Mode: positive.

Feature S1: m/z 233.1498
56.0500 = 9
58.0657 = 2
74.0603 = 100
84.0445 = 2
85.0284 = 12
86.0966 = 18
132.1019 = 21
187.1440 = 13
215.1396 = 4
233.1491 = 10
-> Precursor loses CH2O2 to 187.1440. Ion C10H21N2O4+, likely [M+H]+ of C10H20N2O4; structure open. Class: Carboxylic acids and derivatives. It comes off at 0.6 min.
Chance of each structure for C10H20N2O4 [M+H]+: Threonylleucine, CC(C)CC(NC(=O)C(N)C(C)O)C(=O)O: 0.30; Thr-Ile, CCC(C)C(NC(=O)C(N)C(C)O)C(=O)O: 0.10; something else: 0.60

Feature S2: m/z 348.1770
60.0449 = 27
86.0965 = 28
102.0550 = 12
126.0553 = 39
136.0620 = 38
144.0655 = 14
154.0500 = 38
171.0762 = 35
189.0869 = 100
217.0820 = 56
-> Tentatively Ser-Glu-Ile, CCC(C)C(NC(=O)C(CCC(=O)O)NC(=O)C(N)CO)C(=O)O or a related isomer (C14H25N3O7, [M+H]+). Class: Carboxylic acids and derivatives. It comes off at 0.8 min.
Chance of each structure for C14H25N3O7 [M+H]+: Ser-Glu-Leu, CC(C)CC(NC(=O)C(CCC(=O)O)NC(=O)C(N)CO)C(=O)O: 0.24; Ser-Glu-Ile, CCC(C)C(NC(=O)C(CCC(=O)O)NC(=O)C(N)CO)C(=O)O: 0.07; something else: 0.69

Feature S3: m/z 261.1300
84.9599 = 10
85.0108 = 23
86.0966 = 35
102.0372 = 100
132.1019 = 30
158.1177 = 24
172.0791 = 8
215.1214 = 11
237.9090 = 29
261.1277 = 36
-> No confident formula. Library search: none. It comes off at 2.4 min.

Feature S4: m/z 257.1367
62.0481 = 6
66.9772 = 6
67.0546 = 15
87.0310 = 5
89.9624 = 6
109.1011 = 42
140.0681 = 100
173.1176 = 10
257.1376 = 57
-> Fragments with one fitting formula: 173.1176 C9H17O3+, 109.1011 C8H13+, 67.0546 C5H7+. No confident formula. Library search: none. It comes off at 3.2 min.

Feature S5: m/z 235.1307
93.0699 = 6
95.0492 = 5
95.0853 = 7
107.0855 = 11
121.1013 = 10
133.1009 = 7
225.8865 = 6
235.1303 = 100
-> Ion formula probably C12H20NaO3+. A better scan would help confirm this. It comes off at 4.9 min.

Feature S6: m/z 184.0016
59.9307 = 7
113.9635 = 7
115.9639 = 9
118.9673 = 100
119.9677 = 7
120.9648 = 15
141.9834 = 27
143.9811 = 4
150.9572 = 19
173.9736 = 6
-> Likely inorganic or metal-containing ion. It comes off at 4.9 min.

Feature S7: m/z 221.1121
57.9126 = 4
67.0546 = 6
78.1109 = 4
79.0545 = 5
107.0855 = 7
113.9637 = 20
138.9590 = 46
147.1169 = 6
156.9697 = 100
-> Fragments with one fitting formula: 147.1169 C11H15+, 107.0855 C8H11+, 67.0546 C5H7+. No confident formula. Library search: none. It comes off at 5.3 min.

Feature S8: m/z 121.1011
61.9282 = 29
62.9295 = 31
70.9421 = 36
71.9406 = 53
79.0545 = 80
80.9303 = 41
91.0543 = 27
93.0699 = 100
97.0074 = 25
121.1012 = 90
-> Precursor loses C2H4 to 93.0699, C3H6 to 79.0545. Ion formula C9H13+; adduct and structure open. It comes off at 5.3 min.

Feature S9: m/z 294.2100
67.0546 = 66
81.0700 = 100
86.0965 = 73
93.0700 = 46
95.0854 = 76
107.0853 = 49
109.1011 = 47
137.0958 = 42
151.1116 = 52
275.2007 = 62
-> Fragments with one fitting formula: 93.0700 C7H9+, 86.0965 C5H12N+, 81.0700 C6H9+, 67.0546 C5H7+. Ranked ion formulas (unconfirmed): C14H32NO3S+, score 0.14. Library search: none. It comes off at 6.0 min.

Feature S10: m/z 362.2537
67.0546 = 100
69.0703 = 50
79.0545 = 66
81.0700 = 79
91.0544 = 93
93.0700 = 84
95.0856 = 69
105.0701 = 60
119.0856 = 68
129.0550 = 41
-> Ion formula probably C18H36NO6+. A better scan would help confirm this. It comes off at 6.0 min.

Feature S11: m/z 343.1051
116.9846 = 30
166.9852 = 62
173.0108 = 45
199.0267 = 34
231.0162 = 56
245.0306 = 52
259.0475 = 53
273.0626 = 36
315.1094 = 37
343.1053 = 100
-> Precursor loses CO to 315.1094. Ranked ion formulas (unconfirmed): C14H20N2O6P+, score 0.34. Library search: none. It comes off at 6.0 min.

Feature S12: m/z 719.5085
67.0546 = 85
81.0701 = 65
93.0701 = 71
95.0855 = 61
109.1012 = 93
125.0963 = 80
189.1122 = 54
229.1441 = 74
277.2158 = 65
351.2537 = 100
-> Ion formula probably C42H71O9+. Another ion of the same compound would help confirm this. It comes off at 6.0 min.

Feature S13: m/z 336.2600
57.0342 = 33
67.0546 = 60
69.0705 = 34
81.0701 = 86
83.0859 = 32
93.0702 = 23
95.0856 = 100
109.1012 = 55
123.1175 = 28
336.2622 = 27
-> Ion formula probably C21H35O3+. What was isolated is the M+1 isotope of that ion. It comes off at 6.1 min.

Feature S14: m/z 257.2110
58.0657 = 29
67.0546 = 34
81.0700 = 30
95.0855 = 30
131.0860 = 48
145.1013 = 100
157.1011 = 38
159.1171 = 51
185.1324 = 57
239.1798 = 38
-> Ion formula probably C15H29O3+. It comes off at 6.1 min.

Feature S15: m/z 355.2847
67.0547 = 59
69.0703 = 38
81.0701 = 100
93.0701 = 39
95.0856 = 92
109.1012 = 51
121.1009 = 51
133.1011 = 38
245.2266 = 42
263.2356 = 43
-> Ion C21H39O4+, likely [M+H]+ of C21H38O4; structure open. It comes off at 6.2 min.

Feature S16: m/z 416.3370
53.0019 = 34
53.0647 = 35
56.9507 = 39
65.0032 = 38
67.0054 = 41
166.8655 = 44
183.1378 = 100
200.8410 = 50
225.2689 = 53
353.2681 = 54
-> Fragments: 353.2681 C21H37O4+, 183.1378 C11H19O2+, 65.0032 C4HO+, 53.0019 C3HO+. Ion formula probably C23H46NO5+. It comes off at 6.4 min.
Chance of each structure for C23H42O5 [M+NH4]+: diethyl 2,2,14,14-tetramethyl-8-oxopentadecanedioate, CCOC(=O)C(C)(C)CCCCCC(=O)CCCCCC(C)(C)C(=O)OCC: 0.16; something else: 0.84

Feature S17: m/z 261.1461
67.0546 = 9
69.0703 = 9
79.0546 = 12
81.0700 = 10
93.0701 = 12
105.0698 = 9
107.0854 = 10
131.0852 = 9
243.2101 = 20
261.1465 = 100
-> Ion formula C14H22NaO3+; adduct and structure open. Another ion of the same compound would help confirm this. It comes off at 6.6 min.

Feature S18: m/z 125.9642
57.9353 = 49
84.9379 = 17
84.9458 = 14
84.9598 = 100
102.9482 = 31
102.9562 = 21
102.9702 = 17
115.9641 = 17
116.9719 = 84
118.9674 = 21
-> Likely inorganic or metal-containing ion. It comes off at 7.0 min.

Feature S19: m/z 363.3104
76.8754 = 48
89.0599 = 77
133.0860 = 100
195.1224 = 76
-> Tentatively 3,6,9,12-Tetraoxatetracosan-1-ol, CCCCCCCCCCCCOCCOCCOCCOCCO or a related isomer (C20H42O5, [M+H]+). Class: Organooxygen compounds. It comes off at 7.1 min.
Chance of each structure for C20H42O5 [M+H]+: 3,6,9,12-Tetraoxatetracosan-1-ol, CCCCCCCCCCCCOCCOCCOCCOCCO: 0.63; something else: 0.37

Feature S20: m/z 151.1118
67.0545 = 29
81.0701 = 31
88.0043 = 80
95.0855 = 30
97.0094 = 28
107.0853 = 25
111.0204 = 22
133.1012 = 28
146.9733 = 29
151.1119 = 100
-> Precursor loses H2O to 133.1012. Main product ions: 133.1012 C10H13+, 107.0853 C8H11+, 95.0855 C7H11+, 81.0701 C6H9+, 67.0545 C5H7+. Ion formula C10H15O+; adduct and structure open. It comes off at 7.2 min.
Chance of each structure for C10H16O2 [M+H-H2O]+: (5-pentylfuran-2-yl)methanol, CCCCCc1ccc(CO)o1: 0.05; something else: 0.95

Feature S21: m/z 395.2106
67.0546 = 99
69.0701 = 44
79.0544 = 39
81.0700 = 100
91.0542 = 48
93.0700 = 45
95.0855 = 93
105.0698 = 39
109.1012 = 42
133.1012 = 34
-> Fragments with one fitting formula: 95.0855 C7H11+, 93.0700 C7H9+, 91.0542 C7H7+, 81.0700 C6H9+, 67.0546 C5H7+. Ranked ion formulas (unconfirmed): C19H31N4O3S+, score 0.35; C27H27N2O+, score 0.22. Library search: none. It comes off at 7.3 min.

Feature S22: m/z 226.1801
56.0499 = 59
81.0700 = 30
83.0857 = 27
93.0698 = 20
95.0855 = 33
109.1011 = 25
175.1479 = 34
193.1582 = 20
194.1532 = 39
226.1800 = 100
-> Precursor loses CH4O to 194.1532. Assigned ions: 194.1532 C12H20NO+, 95.0855 C7H11+, 56.0499 C3H6N+. Ion C13H24NO2+, likely [M+H]+ of C13H23NO2; structure open. It comes off at 7.4 min.

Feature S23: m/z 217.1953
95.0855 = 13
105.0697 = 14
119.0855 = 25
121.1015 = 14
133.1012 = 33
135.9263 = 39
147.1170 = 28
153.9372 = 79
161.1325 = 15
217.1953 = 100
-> Precursor loses C4H8 to 161.1325. Ion formula C16H25+; adduct and structure open. It comes off at 7.6 min.

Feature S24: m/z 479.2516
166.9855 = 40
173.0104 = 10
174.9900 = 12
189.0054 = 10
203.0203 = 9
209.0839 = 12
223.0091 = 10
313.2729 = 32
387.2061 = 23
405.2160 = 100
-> No confident formula. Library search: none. It comes off at 7.7 min.

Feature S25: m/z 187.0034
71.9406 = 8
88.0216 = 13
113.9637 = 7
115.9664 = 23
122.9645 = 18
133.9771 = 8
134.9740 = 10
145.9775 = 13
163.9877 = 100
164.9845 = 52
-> Likely inorganic or metal-containing ion. It comes off at 7.8 min.

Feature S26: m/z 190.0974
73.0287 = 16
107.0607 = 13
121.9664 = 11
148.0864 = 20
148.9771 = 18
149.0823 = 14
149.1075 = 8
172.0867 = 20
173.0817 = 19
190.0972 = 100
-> Precursor loses H2O to 172.0867, C2H2O to 148.0864. Peaks explained: 172.0867 C10H10N3+, 148.0864 C8H10N3+, 107.0607 C6H7N2+. Ion formula probably C10H12N3O+. It comes off at 11.8 min.

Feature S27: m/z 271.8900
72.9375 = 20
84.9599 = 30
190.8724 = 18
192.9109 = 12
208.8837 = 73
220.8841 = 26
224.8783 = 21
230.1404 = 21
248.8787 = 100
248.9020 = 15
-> Likely inorganic or metal-containing ion. It comes off at 11.9 min.

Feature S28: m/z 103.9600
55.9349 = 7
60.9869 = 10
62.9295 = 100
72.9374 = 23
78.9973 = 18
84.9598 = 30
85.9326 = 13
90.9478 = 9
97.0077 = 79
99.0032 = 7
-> Likely inorganic or metal-containing ion. It comes off at 12.4 min.

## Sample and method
Source: Mus musculus
Acquired on: Q Exactive
Study design: Mice received a single intraperitoneal dose of ampicillin, vancomycin or PBS control, and were sampled 1 and 6 days later across many body sites. The study asks how antibiotics change the metabolome of each organ. This subset covers female reproductive, kidney, bladder and adrenal tissues from plates 17-21.
Preparation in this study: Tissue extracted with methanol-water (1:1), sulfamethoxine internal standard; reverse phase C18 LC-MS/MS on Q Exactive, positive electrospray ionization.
Run details: extract: methanol-water (1:1); material: adrenal gland; method: C18 reverse phase, positive ESI, Q Exactive; sex: female
Study: ABX 3D Mouse Plates 17-21
